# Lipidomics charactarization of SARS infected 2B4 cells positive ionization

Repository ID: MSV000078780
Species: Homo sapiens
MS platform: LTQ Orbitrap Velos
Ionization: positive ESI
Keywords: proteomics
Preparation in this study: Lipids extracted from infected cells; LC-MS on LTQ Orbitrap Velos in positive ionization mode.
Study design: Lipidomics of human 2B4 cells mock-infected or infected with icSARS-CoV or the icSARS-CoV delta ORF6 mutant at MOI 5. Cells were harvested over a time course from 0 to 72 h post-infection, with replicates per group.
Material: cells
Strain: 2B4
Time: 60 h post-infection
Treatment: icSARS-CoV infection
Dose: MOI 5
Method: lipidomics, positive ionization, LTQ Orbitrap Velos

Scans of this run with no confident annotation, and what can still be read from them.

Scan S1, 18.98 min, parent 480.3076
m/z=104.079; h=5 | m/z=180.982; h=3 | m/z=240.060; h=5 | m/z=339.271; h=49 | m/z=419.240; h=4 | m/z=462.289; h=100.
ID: Best ion formula, uncertain: C23H47NO7P+. This scan alone may not settle the call. Much of the strong signal is not assigned to this ion.

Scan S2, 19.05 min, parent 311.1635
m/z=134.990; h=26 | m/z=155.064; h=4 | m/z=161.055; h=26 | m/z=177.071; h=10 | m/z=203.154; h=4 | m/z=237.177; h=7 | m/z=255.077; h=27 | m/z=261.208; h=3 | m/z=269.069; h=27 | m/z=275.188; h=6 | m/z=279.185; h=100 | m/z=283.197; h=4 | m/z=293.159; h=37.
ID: Best ion formula, uncertain: C20H23O3+. This scan alone may not settle the call. Much of the strong signal is not assigned to this ion.

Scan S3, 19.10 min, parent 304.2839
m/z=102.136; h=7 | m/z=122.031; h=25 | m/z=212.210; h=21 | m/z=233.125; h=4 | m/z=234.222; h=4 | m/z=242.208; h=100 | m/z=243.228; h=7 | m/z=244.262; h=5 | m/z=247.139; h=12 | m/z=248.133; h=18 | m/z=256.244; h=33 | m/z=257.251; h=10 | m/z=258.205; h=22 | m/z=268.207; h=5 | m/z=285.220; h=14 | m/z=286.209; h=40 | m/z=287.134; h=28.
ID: Best ion formula, uncertain: C17H38NO3+. This scan alone may not settle the call. Much of the strong signal is not assigned to this ion.

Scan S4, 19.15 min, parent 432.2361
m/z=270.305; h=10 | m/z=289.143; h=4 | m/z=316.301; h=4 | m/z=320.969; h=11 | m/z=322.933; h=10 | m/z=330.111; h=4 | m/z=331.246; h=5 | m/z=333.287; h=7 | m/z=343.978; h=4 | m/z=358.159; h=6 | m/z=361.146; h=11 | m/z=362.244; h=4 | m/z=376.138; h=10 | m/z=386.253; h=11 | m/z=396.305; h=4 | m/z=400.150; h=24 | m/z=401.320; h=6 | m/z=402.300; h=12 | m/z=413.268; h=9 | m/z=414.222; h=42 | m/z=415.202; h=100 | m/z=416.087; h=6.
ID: Best ion formula, uncertain: C24H34NO6+. This scan alone may not settle the call.

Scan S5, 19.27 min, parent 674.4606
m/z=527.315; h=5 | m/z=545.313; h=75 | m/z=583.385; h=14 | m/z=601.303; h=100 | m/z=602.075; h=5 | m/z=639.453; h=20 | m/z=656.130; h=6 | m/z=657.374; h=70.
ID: Best ion formula, uncertain: C39H64NO8+. This scan alone may not settle the call. Much of the strong signal is not assigned to this ion.

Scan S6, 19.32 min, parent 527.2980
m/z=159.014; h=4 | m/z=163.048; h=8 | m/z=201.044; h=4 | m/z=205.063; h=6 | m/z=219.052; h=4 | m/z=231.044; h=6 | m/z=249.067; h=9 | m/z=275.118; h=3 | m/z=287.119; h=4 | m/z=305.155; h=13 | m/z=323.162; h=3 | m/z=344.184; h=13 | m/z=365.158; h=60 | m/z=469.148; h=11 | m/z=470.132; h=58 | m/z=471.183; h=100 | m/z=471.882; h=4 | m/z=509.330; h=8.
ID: Best ion formula, uncertain: C31H43O7+. This scan alone may not settle the call. Much of the strong signal is not assigned to this ion.

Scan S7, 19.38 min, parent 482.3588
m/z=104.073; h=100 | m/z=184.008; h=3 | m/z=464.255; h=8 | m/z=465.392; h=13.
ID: Composition C24H53NO6P+; not identified further. This scan alone may not settle the call. Much of the strong signal is not assigned to this ion.

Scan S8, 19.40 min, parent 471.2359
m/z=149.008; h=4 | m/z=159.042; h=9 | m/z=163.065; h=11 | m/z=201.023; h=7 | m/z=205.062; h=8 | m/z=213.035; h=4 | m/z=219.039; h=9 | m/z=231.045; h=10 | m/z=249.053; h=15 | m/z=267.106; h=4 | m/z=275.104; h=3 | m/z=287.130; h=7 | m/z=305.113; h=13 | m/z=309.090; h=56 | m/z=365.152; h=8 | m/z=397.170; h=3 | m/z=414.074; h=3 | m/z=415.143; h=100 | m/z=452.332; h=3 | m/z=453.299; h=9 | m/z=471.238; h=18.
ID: Composition C27H35O7+; not identified further. This scan alone may not settle the call. Much of the strong signal is not assigned to this ion.

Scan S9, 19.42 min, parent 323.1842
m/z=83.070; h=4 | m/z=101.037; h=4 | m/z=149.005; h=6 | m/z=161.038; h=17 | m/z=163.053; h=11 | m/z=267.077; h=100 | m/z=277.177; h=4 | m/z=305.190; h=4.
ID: Best ion formula, uncertain: C18H27O5+. This scan alone may not settle the call. Much of the strong signal is not assigned to this ion.

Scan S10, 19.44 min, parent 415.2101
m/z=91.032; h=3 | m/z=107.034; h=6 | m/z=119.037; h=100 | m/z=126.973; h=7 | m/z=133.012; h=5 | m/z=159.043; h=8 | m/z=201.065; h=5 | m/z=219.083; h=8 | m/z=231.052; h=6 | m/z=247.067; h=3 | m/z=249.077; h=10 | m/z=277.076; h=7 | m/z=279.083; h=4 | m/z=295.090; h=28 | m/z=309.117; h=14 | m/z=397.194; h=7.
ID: Composition C24H31O6+; not identified further. This scan alone may not settle the call. Much of the strong signal is not assigned to this ion.

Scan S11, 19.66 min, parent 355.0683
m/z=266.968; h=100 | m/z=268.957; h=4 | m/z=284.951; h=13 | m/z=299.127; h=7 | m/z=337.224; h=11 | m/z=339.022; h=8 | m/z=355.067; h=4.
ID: Reads as inorganic or metal-containing ion. This scan alone may not settle the call. (p = 0.78)

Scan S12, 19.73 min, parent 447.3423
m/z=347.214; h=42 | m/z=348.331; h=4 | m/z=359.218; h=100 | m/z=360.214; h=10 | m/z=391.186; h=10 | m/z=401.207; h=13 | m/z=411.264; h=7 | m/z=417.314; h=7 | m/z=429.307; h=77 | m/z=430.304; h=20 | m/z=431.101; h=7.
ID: Best ion formula, uncertain: C26H48NaO4+. This scan alone may not settle the call. Much of the strong signal is not assigned to this ion.

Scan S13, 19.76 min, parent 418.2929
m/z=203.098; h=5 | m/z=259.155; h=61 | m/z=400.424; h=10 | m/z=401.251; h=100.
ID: Best ion formula, uncertain: C25H40NO4+. This scan alone may not settle the call. Much of the strong signal is not assigned to this ion.

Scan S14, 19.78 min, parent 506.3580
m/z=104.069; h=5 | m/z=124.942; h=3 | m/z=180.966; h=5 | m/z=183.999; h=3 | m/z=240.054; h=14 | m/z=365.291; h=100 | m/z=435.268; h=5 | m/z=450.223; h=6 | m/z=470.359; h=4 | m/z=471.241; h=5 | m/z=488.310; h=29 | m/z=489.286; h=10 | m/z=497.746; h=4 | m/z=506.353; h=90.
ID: Formula candidates: C26H53NO6P+ (score 0.13, explains 40%).

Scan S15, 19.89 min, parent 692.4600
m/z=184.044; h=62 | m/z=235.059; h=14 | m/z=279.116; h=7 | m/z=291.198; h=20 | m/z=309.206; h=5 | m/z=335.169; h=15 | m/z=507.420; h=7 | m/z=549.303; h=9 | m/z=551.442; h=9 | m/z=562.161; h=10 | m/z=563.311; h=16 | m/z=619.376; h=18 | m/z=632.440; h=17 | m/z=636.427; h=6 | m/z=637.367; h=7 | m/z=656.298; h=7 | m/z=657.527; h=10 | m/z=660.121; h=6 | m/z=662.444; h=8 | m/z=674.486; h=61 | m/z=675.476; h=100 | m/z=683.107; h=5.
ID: Best ion formula, uncertain: C41H62N3O6+. This scan alone may not settle the call. Much of the strong signal is not assigned to this ion.

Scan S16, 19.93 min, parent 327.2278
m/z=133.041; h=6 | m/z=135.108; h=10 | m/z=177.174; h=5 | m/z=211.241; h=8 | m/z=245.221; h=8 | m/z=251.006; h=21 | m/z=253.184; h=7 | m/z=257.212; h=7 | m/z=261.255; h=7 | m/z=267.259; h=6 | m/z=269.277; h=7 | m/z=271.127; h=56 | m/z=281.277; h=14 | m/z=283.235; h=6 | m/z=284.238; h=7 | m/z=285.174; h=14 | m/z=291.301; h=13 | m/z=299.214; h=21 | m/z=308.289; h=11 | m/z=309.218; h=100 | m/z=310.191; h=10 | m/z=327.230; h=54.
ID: Best ion formula, uncertain: C20H32NaO2+.

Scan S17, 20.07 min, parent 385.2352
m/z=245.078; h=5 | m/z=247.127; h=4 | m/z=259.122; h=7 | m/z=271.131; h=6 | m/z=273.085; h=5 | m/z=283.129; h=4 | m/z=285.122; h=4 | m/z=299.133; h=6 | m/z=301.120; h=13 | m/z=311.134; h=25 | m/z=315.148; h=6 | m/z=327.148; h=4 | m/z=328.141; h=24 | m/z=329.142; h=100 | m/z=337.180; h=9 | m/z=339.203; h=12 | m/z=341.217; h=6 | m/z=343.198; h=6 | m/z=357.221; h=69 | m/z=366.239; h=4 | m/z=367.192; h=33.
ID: Composition C24H33O4+; not identified further. This scan alone may not settle the call. Much of the strong signal is not assigned to this ion.

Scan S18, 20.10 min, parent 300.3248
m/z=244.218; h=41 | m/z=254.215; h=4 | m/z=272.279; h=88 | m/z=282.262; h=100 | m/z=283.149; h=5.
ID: Composition C19H42NO+; not identified further. This scan alone may not settle the call. Much of the strong signal is not assigned to this ion.

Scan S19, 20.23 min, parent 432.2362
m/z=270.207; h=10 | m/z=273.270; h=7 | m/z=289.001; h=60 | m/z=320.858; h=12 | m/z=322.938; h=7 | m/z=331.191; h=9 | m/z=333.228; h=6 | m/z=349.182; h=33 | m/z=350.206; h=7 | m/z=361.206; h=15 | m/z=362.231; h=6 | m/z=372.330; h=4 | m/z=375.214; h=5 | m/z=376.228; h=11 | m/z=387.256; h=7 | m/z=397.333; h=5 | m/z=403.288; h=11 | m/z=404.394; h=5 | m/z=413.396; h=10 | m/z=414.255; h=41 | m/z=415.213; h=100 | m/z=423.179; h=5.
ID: Best ion formula, uncertain: C24H34NO6+.

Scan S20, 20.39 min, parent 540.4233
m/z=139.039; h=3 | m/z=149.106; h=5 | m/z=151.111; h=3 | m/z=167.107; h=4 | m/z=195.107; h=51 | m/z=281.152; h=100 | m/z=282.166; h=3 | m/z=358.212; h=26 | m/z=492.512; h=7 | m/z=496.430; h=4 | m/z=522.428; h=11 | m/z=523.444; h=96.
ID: Best ion formula, uncertain: C31H58NO6+. This scan alone may not settle the call.

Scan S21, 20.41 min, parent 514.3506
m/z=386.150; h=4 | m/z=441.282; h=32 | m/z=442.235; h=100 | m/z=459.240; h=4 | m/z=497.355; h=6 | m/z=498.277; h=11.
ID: Best ion formula, uncertain: C31H48NO5+. This scan alone may not settle the call. Much of the strong signal is not assigned to this ion.

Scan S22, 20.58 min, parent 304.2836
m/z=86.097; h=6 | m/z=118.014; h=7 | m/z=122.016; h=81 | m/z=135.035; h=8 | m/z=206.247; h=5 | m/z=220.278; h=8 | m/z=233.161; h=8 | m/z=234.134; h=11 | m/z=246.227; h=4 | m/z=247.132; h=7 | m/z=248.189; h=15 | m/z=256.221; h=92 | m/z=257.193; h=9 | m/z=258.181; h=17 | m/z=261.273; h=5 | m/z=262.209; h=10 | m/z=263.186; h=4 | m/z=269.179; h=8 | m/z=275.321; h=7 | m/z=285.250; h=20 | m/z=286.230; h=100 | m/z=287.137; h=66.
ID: Composition C17H38NO3+; not identified further. This scan alone may not settle the call. Much of the strong signal is not assigned to this ion.
